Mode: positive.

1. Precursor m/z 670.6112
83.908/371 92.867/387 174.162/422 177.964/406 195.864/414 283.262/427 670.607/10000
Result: Composition C42H81NNaO3+; not identified further. This ion alone may not settle the call. Elutes at 1352 s. Collision energy 30.

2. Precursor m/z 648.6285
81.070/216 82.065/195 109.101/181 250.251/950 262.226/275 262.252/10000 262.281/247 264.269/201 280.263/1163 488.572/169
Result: Assigned ions: 280.263 C18H34NO+, 262.252 C18H32N+. A weak lead: Cer 42:2;O2, C42H81NO3, [M+H]+. (p = 0.60). Elutes at 1351 s. Collision energy 30.

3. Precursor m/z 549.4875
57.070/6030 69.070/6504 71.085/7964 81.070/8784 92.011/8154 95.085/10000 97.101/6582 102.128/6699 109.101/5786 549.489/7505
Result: Ion C35H65O4+, likely [M+H-H2O]+ of C35H66O5; structure open. Likely class: Glycerolipids. A better scan would help confirm this. (p = 0.90). Elutes at 1359 s. Collision energy 30.

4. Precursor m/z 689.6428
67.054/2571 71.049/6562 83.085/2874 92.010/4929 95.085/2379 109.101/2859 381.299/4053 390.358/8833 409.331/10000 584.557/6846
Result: Low-mass fragments fit 109.101 C8H13+, 95.085 C7H11+, 83.085 C6H11+, 71.049 C4H7O+, 67.054 C5H7+. No formula scored well. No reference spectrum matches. Elutes at 1352 s. Collision energy 30.

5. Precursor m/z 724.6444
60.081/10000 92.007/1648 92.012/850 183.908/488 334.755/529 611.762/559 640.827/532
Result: Tentative composition C44H86NO6+. A better scan would help confirm this. (p = 0.79). Elutes at 1353 s. Collision energy 30.

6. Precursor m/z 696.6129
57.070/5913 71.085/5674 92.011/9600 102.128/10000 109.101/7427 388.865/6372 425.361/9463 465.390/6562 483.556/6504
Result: Main product ions: 425.361 C26H49O4+, 109.101 C8H13+, 71.085 C5H11+, 57.070 C4H9+. Tentative composition C42H82NO6+. (p = 0.78). Elutes at 1353 s. Collision energy 30.

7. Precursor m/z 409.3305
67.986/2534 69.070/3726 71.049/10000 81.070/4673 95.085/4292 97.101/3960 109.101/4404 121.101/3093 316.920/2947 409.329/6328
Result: Main product ions: 109.101 C8H13+, 97.101 C7H13+, 95.085 C7H11+, 81.070 C6H9+, 71.049 C4H7O+, 69.070 C5H9+. Tentative composition C25H45O4+. May be an in-source fragment. (p = 0.88). Elutes at 1353 s. Collision energy 30.

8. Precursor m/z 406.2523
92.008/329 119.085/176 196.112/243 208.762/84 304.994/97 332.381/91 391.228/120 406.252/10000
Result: Tentative composition C30H32N+. Elutes at 1357 s. Collision energy 30.

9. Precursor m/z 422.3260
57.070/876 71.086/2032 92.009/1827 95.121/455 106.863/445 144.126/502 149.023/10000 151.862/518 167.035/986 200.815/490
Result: Low-mass fragments fit 71.086 C5H11+, 57.070 C4H9+. No formula scored well. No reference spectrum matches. Elutes at 1359 s. Collision energy 30.

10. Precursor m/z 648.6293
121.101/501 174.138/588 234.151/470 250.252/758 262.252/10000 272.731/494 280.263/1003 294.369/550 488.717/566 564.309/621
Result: Ion C42H82NO3+, likely [M+H]+ of C42H81NO3; structure open. A better scan would help confirm this. (p = 0.90). Elutes at 1359 s. Collision energy 30.

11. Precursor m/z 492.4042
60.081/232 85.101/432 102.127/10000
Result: Tentative composition C30H54NO4+. (p = 0.81). Elutes at 1354 s. Collision energy 30.

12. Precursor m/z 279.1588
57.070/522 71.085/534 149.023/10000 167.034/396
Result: Peaks explained: 149.023 C8H5O3+, 71.085 C5H11+, 57.070 C4H9+. [M+H]+ of C16H22O4; best candidate, uncertain: MEHP, CCCCC(CC)COC(=O)c1ccccc1C(=O)O. (p = 0.67). Elutes at 1356 s. Collision energy 30.
Chance of each structure for C16H22O4 [M+H]+: MEHP, CCCCC(CC)COC(=O)c1ccccc1C(=O)O (67%) | Octyl hydrogen phthalate, CCCCCCCCOC(=O)c1ccccc1C(=O)O (4%) | something else (29%)

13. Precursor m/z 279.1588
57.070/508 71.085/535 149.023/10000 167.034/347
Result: Fragments: 149.023 C8H5O3+, 71.085 C5H11+, 57.070 C4H9+. [M+H]+ of C16H22O4; best candidate, uncertain: MEHP, CCCCC(CC)COC(=O)c1ccccc1C(=O)O. Likely class: Benzene and substituted derivatives. (p = 0.66). Elutes at 1348 s. Collision energy 30.
Chance of each structure for C16H22O4 [M+H]+: MEHP, CCCCC(CC)COC(=O)c1ccccc1C(=O)O (66%) | Octyl hydrogen phthalate, CCCCCCCCOC(=O)c1ccccc1C(=O)O (4%) | something else (30%)

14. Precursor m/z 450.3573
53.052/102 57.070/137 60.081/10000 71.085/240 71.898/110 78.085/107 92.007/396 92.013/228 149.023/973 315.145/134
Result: Composition C27H48NO4+; not identified further. A better scan would help confirm this. (p = 0.95). Elutes at 1348 s. Collision energy 30.

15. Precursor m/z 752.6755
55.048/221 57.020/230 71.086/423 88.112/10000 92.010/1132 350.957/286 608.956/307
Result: Tentative composition C46H90NO6+. (p = 0.79). Elutes at 1353 s. Collision energy 30.

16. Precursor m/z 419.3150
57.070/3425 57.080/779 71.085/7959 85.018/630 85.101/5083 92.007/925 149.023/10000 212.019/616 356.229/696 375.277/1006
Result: Main product ions: 149.023 C8H5O3+, 71.085 C5H11+. Ion C26H43O4+, likely [M+H]+ of C26H42O4; structure open. Likely class: Benzene and substituted derivatives. (p = 0.96). Elutes at 1353 s. Collision energy 30.
Chance of each structure for C26H42O4 [M+H]+: Diisononyl phthalate, CC(C)CCCCCCOC(=O)c1ccccc1C(=O)OCCCCCCC(C)C (30%) | Bis(3,5,5-trimethylhexyl) phthalate, CC(CCOC(=O)c1ccccc1C(=O)OCCC(C)CC(C)(C)C)CC(C)(C)C (5%) | bis(2,4-dimethylheptyl) benzene-1,2-dicarboxylate, CCCC(C)CC(C)COC(=O)c1ccccc1C(=O)OCC(C)CC(C)CCC (3%) | something else (62%)

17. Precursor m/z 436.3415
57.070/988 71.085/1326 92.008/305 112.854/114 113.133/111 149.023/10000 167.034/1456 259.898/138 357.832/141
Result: Main product ions: 167.034 C8H7O4+, 149.023 C8H5O3+, 71.085 C5H11+. Ion C26H46NO4+, likely [M+NH4]+ of C26H42O4; structure open. (p = 0.93). Elutes at 1358 s. Collision energy 30.
Chance of each structure for C26H42O4 [M+NH4]+: Dinonyl phthalate, CCCCCCCCCOC(=O)c1ccccc1C(=O)OCCCCCCCCC (11%) | Octyl decyl phthalate, CCCCCCCCCCOC(=O)c1ccccc1C(=O)OCCCCCCCC (5%) | 1-O-heptyl 2-O-undecyl benzene-1,2-dicarboxylate, CCCCCCCCCCCOC(=O)c1ccccc1C(=O)OCCCCCCC (4%) | bis(2-ethylheptyl) benzene-1,2-dicarboxylate, CCCCCC(CC)COC(=O)c1ccccc1C(=O)OCC(CC)CCCCC (3%) | something else (77%)

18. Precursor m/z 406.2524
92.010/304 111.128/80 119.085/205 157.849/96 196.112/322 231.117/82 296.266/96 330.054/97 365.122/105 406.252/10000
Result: Tentative composition C30H32N+. A better scan would help confirm this. Elutes at 1349 s. Collision energy 30.

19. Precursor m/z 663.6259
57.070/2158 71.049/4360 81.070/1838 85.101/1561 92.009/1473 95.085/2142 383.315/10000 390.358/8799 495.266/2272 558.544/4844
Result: Low-mass fragments fit 95.085 C7H11+, 85.101 C6H13+, 81.070 C6H9+, 71.049 C4H7O+, 57.070 C4H9+. No formula scored well. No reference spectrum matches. Elutes at 1352 s. Collision energy 30.

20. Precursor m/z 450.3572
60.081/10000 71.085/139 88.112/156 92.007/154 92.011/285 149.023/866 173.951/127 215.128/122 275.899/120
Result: Composition C27H48NO4+; not identified further. A better scan would help confirm this. (p = 0.95). Elutes at 1354 s. Collision energy 30.

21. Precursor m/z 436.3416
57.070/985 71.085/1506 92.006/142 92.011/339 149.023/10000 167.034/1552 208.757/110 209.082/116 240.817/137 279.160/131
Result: Fragment formulas: 167.034 C8H7O4+, 149.023 C8H5O3+, 71.085 C5H11+, 57.070 C4H9+. Ion C26H46NO4+, likely [M+NH4]+ of C26H42O4; structure open. Likely class: Benzene and substituted derivatives. (p = 0.93). Elutes at 1352 s. Collision energy 30.
Chance of each structure for C26H42O4 [M+NH4]+: Dinonyl phthalate, CCCCCCCCCOC(=O)c1ccccc1C(=O)OCCCCCCCCC (11%) | Octyl decyl phthalate, CCCCCCCCCCOC(=O)c1ccccc1C(=O)OCCCCCCCC (5%) | 1-O-heptyl 2-O-undecyl benzene-1,2-dicarboxylate, CCCCCCCCCCCOC(=O)c1ccccc1C(=O)OCCCCCCC (4%) | bis(2-ethylheptyl) benzene-1,2-dicarboxylate, CCCCCC(CC)COC(=O)c1ccccc1C(=O)OCC(CC)CCCCC (3%) | something else (77%)

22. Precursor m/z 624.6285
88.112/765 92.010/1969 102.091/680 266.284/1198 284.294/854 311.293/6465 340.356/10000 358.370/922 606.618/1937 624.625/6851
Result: Neutral losses: H2O to 606.618. Fragment formulas: 340.356 C22H46NO+, 311.293 C20H39O2+. Ion C40H82NO3+, likely [M+H]+ of C40H81NO3; structure open. (p = 0.92). Elutes at 1359 s. Collision energy 30.
Chance of each structure for C40H81NO3 [M+H]+: 2-[2-hydroxyethyl(octadecyl)amino]ethyl octadecanoate, CCCCCCCCCCCCCCCCCCN(CCO)CCOC(=O)CCCCCCCCCCCCCCCCC (30%) | something else (70%)

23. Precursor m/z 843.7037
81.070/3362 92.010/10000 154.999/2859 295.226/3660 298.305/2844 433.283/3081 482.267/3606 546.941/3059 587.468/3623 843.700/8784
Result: Composition C51H96NaO7+; not identified further. A better scan would help confirm this. Elutes at 1358 s. Collision energy 30.

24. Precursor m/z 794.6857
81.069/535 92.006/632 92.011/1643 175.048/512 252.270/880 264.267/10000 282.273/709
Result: Tentative composition C48H92NO7+. This ion alone may not settle the call. (p = 0.73). Elutes at 1348 s. Collision energy 30.

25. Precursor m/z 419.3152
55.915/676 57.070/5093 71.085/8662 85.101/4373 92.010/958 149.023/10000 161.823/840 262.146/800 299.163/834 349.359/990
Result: Peaks explained: 149.023 C8H5O3+, 71.085 C5H11+, 57.070 C4H9+. Ion C26H43O4+, likely [M+H]+ of C26H42O4; structure open. (p = 0.96). Elutes at 1360 s. Collision energy 30.
Chance of each structure for C26H42O4 [M+H]+: Diisononyl phthalate, CC(C)CCCCCCOC(=O)c1ccccc1C(=O)OCCCCCCC(C)C (30%) | Bis(3,5,5-trimethylhexyl) phthalate, CC(CCOC(=O)c1ccccc1C(=O)OCCC(C)CC(C)(C)C)CC(C)(C)C (5%) | bis(2,4-dimethylheptyl) benzene-1,2-dicarboxylate, CCCC(C)CC(C)COC(=O)c1ccccc1C(=O)OCC(C)CC(C)CCC (3%) | something else (62%)

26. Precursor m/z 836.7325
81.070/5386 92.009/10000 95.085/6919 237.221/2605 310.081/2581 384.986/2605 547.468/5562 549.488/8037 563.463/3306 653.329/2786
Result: Tentative composition C51H98NO7+. A better scan would help confirm this. Elutes at 1355 s. Collision energy 30.

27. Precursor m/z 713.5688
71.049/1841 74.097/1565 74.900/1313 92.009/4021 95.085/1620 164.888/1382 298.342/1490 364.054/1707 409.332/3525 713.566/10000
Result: Composition C43H78NaO6+; not identified further. A better scan would help confirm this. Elutes at 1352 s. Collision energy 30.

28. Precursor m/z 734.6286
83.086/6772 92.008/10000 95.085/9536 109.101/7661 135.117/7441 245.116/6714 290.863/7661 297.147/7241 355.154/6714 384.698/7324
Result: Tentative composition C45H84NO6+. (p = 0.61). Elutes at 1359 s. Collision energy 30.

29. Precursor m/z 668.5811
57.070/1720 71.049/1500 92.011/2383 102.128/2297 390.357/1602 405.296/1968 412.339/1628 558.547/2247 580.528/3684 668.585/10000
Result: Low-mass fragments fit 102.128 C6H16N+, 71.049 C4H7O+, 57.070 C4H9+. No formula scored well. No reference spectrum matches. Elutes at 1348 s. Collision energy 30.

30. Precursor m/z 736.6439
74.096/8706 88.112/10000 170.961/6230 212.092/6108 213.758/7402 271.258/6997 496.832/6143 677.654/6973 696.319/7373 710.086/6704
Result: Tentative composition C45H86NO6+. Much of the strong signal is not assigned to this ion. Elutes at 1357 s. Collision energy 30.

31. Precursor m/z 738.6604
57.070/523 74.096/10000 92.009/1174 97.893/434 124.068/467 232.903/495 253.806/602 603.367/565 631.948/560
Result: Tentative composition C45H88NO6+. A better scan would help confirm this. (p = 0.71). Elutes at 1349 s. Collision energy 30.

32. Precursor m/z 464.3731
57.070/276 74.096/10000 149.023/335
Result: Tentative composition C28H50NO4+. (p = 0.78). Elutes at 1356 s. Collision energy 30.

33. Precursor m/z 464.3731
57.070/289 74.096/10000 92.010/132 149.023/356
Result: Tentative composition C28H50NO4+. (p = 0.78). Elutes at 1349 s. Collision energy 30.

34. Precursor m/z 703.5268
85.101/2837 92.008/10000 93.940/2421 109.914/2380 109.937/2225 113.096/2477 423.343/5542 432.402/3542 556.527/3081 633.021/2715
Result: Composition C41H76KO6+; not identified further. This ion alone may not settle the call. Much of the strong signal is not assigned to this ion. Elutes at 1355 s. Collision energy 30.

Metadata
Organism or sample type: Mus musculus
Mass spectrometer: Thermo Q Exactive Orbitrap
Time: 96 h
Dose: 100 uM
Cobalamin: 500 nM
Genotype: Bckdha knockout
Strain: 3T3-L1
Material: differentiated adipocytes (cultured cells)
Treatment: iso-FA 16:0[D7] tracer
Data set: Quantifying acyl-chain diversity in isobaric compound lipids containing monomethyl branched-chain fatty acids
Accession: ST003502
